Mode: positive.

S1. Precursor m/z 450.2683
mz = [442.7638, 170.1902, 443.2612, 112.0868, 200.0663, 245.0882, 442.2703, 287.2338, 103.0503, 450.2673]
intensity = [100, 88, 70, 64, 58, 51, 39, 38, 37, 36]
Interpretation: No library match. No confident formula. By mass alone: 170.1902 C11H24N+, 112.0868 C5H10N3+, 103.0503 C3H7N2O2+. RT 543 s.

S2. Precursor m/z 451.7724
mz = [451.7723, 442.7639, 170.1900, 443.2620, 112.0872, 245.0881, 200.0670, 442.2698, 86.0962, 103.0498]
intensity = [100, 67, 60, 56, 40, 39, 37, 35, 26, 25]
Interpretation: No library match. No confident formula. By mass alone: 170.1900 C11H24N+, 112.0872 C5H10N3+, 103.0498 C3H7N2O2+, 86.0962 C5H12N+. Possible markers: 86.0962 (leucine or isoleucine immonium). RT 544 s.

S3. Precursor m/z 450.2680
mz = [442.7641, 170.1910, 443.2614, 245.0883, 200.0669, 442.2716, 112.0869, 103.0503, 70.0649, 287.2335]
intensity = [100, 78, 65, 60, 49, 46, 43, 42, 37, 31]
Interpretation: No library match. No confident formula. By mass alone: 112.0869 C5H10N3+, 103.0503 C3H7N2O2+, 70.0649 C4H8N+. Possible markers: 70.0649 (proline immonium). RT 544 s.

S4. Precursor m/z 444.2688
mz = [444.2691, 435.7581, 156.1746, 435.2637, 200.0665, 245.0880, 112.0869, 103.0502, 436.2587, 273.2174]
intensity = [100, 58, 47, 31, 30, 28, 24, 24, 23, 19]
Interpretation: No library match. No confident formula. By mass alone: 156.1746 C10H22N+, 112.0869 C5H10N3+, 103.0502 C3H7N2O2+. RT 545 s.

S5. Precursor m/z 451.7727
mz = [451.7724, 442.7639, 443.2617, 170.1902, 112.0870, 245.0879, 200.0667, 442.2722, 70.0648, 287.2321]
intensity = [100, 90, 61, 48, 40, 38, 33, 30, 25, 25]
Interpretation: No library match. No confident formula. By mass alone: 170.1902 C11H24N+, 112.0870 C5H10N3+, 70.0648 C4H8N+. Possible markers: 70.0648 (proline immonium). RT 545 s.

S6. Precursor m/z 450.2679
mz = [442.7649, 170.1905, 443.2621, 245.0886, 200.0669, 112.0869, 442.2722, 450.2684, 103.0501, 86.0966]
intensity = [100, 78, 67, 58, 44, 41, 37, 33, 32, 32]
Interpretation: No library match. No confident formula. By mass alone: 170.1905 C11H24N+, 112.0869 C5H10N3+, 103.0501 C3H7N2O2+, 86.0966 C5H12N+. Possible markers: 86.0966 (leucine or isoleucine immonium). RT 545 s.

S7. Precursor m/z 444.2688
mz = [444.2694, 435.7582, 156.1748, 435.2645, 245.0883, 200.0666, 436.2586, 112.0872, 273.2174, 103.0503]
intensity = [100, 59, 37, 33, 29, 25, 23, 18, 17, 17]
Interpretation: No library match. No confident formula. By mass alone: 156.1748 C10H22N+, 112.0872 C5H10N3+, 103.0503 C3H7N2O2+. RT 546 s.

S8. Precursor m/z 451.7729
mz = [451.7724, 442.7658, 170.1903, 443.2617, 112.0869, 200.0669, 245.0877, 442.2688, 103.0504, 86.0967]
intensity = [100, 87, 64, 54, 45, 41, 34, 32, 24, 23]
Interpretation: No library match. No confident formula. By mass alone: 170.1903 C11H24N+, 112.0869 C5H10N3+, 103.0504 C3H7N2O2+, 86.0967 C5H12N+. Possible markers: 86.0967 (leucine or isoleucine immonium). RT 547 s.

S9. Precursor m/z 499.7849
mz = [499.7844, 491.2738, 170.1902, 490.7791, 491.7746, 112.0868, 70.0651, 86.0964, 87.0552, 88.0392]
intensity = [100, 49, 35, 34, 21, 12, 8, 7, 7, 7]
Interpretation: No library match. No confident formula. By mass alone: 170.1902 C11H24N+, 112.0868 C5H10N3+, 88.0392 C3H6NO2+, 87.0552 C3H7N2O+, 86.0964 C5H12N+, 70.0651 C4H8N+. Possible markers: 86.0964 (leucine or isoleucine immonium), 70.0651 (proline immonium). RT 548 s.

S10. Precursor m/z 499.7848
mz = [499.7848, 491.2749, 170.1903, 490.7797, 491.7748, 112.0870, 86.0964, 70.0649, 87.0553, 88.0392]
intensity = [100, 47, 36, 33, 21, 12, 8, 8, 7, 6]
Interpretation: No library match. No confident formula. By mass alone: 170.1903 C11H24N+, 112.0870 C5H10N3+, 88.0392 C3H6NO2+, 87.0553 C3H7N2O+, 86.0964 C5H12N+, 70.0649 C4H8N+. Possible markers: 86.0964 (leucine or isoleucine immonium), 70.0649 (proline immonium). RT 549 s.

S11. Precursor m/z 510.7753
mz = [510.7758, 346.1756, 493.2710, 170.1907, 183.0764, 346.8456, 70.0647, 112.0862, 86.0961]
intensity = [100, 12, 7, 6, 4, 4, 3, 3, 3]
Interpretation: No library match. No confident formula. By mass alone: 170.1907 C11H24N+, 86.0961 C5H12N+, 70.0647 C4H8N+. Possible markers: 86.0961 (leucine or isoleucine immonium), 70.0647 (proline immonium). RT 550 s.

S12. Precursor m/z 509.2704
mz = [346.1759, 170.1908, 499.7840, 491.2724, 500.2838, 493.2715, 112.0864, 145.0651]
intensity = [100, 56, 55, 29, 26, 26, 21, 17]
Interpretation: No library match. No confident formula. By mass alone: 170.1908 C11H24N+, 112.0864 C5H10N3+. RT 551 s.

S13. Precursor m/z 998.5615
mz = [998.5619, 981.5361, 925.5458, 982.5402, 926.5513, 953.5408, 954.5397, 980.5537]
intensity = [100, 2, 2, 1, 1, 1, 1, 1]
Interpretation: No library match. No confident formula. Mass differences fit NH3 to 981.5361, H2O to 980.5537, CH3NO to 953.5408. RT 552 s.

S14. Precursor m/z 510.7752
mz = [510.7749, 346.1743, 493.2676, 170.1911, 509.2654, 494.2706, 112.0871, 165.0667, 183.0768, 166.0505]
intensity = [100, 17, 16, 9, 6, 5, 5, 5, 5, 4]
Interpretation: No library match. No confident formula. By mass alone: 112.0871 C5H10N3+. RT 552 s.

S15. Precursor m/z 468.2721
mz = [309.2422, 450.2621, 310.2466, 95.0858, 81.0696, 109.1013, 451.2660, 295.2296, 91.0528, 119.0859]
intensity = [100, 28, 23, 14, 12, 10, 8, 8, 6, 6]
annotation = ["C19H33O3+", "C21H41NO7P+ loss of H2O", "", "C7H11+", "C6H9+", "C8H13+", "", "", "", "C9H11+"]
Interpretation: A weak lead: LPE 16:1;O, C21H42NO8P, [M+H]+. Confidence 0.59. RT 552 s.

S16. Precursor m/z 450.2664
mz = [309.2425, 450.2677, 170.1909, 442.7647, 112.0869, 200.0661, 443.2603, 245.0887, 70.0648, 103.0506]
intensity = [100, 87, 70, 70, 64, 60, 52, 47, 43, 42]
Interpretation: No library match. No confident formula. By mass alone: 170.1909 C11H24N+, 112.0869 C5H10N3+, 103.0506 C3H7N2O2+, 70.0648 C4H8N+. Possible markers: 70.0648 (proline immonium). RT 557 s.

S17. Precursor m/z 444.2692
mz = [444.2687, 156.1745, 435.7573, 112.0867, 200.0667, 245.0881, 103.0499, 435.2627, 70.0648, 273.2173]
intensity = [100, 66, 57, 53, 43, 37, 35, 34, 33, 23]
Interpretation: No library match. No confident formula. By mass alone: 156.1745 C10H22N+, 112.0867 C5H10N3+, 103.0499 C3H7N2O2+, 70.0648 C4H8N+. Possible markers: 70.0648 (proline immonium). RT 559 s.

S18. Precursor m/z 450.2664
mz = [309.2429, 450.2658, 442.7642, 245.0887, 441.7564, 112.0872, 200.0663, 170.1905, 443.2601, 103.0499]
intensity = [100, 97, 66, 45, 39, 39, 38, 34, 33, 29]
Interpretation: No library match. No confident formula. By mass alone: 170.1905 C11H24N+, 112.0872 C5H10N3+, 103.0499 C3H7N2O2+. RT 559 s.

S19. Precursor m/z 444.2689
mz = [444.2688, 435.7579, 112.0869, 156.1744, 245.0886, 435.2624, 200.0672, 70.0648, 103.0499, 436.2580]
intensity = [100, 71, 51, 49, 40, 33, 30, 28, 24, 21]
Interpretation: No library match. No confident formula. By mass alone: 156.1744 C10H22N+, 112.0869 C5H10N3+, 103.0499 C3H7N2O2+, 70.0648 C4H8N+. Possible markers: 70.0648 (proline immonium). RT 560 s.

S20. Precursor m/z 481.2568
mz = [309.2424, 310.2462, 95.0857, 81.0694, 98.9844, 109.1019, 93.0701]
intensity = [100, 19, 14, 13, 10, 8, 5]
annotation = ["C19H33O3+", "", "C7H11+", "C6H9+", "H4O4P+", "C8H13+", "C7H9+"]
Interpretation: Probably LPG 16:2, C22H41O9P, as [M+H]+. Confidence 0.86. RT 561 s.

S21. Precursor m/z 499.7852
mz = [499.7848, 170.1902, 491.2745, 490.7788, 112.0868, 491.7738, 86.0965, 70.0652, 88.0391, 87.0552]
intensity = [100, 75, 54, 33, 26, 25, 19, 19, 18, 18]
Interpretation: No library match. No confident formula. By mass alone: 170.1902 C11H24N+, 112.0868 C5H10N3+, 88.0391 C3H6NO2+, 87.0552 C3H7N2O+, 86.0965 C5H12N+, 70.0652 C4H8N+. Possible markers: 86.0965 (leucine or isoleucine immonium), 70.0652 (proline immonium). RT 561 s.

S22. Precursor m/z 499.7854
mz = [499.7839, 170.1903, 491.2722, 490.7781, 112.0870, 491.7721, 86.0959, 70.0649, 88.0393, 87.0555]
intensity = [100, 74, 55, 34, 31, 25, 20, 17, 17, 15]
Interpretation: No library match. No confident formula. By mass alone: 170.1903 C11H24N+, 112.0870 C5H10N3+, 88.0393 C3H6NO2+, 87.0555 C3H7N2O+, 86.0959 C5H12N+, 70.0649 C4H8N+. Possible markers: 86.0959 (leucine or isoleucine immonium), 70.0649 (proline immonium). RT 563 s.

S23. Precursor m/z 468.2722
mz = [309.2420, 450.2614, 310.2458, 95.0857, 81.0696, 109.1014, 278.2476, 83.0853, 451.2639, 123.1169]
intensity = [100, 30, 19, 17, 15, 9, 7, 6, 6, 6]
annotation = ["C19H33O3+", "C21H41NO7P+ loss of H2O", "", "C7H11+", "C6H9+", "C8H13+", "C18H32NO+", "C6H11+", "", "C9H15+"]
Interpretation: A weak lead: LPE 16:1;O, C21H42NO8P, [M+H]+. Confidence 0.59. RT 564 s.

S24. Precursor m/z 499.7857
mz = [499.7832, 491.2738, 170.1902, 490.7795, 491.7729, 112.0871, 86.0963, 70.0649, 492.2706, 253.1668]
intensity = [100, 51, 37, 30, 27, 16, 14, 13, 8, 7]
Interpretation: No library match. No confident formula. By mass alone: 170.1902 C11H24N+, 112.0871 C5H10N3+, 86.0963 C5H12N+, 70.0649 C4H8N+. Possible markers: 86.0963 (leucine or isoleucine immonium), 70.0649 (proline immonium). RT 564 s.

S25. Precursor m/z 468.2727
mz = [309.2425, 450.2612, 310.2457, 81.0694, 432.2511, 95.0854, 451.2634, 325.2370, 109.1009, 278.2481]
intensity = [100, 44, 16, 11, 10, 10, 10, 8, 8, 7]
annotation = ["C19H33O3+", "C21H41NO7P+ loss of H2O", "", "C6H9+", "C21H39NO6P+ loss of 2 H2O", "C7H11+", "", "C19H33O4+", "C8H13+", "C18H32NO+"]
Interpretation: A weak lead: LPE 16:1;O, C21H42NO8P, [M+H]+. Confidence 0.60. RT 567 s.

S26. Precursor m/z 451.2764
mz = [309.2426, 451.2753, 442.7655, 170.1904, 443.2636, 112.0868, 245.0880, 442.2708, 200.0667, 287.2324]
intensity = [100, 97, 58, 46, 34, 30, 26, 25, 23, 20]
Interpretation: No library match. No confident formula. By mass alone: 170.1904 C11H24N+, 112.0868 C5H10N3+. RT 568 s.

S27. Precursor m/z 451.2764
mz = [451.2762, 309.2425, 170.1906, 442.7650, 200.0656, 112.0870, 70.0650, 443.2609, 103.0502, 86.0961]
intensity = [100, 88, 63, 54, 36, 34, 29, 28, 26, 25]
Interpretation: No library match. No confident formula. By mass alone: 170.1906 C11H24N+, 112.0870 C5H10N3+, 103.0502 C3H7N2O2+, 86.0961 C5H12N+, 70.0650 C4H8N+. Possible markers: 86.0961 (leucine or isoleucine immonium), 70.0650 (proline immonium). RT 570 s.

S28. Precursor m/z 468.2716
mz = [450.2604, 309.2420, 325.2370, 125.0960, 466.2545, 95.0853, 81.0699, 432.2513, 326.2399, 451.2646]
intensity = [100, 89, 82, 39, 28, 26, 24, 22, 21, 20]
annotation = ["C21H41NO7P+ loss of H2O", "C19H33O3+", "C19H33O4+", "C8H13O+", "", "C7H11+", "C6H9+", "C21H39NO6P+ loss of 2 H2O", "", ""]
Interpretation: A weak lead: LPE 16:1;O, C21H42NO8P, [M+H]+. Confidence 0.56. RT 578 s.

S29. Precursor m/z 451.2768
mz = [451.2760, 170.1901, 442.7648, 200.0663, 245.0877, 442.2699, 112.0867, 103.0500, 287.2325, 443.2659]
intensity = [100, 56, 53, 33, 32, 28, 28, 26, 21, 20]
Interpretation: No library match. No confident formula. By mass alone: 170.1901 C11H24N+, 112.0867 C5H10N3+, 103.0500 C3H7N2O2+. RT 579 s.

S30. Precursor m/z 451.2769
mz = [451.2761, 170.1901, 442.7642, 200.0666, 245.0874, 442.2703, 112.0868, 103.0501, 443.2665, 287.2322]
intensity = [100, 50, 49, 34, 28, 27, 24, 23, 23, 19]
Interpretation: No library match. No confident formula. By mass alone: 170.1901 C11H24N+, 112.0868 C5H10N3+, 103.0501 C3H7N2O2+. RT 581 s.

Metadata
Organism or sample type: Pseudoalteromonas
Instrument: impact II
Preparation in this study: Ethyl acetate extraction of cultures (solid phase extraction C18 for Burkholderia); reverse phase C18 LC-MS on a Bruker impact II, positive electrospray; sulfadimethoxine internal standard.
Material: bacterial culture from coral isolate
Extract: dried (lyophilized) material
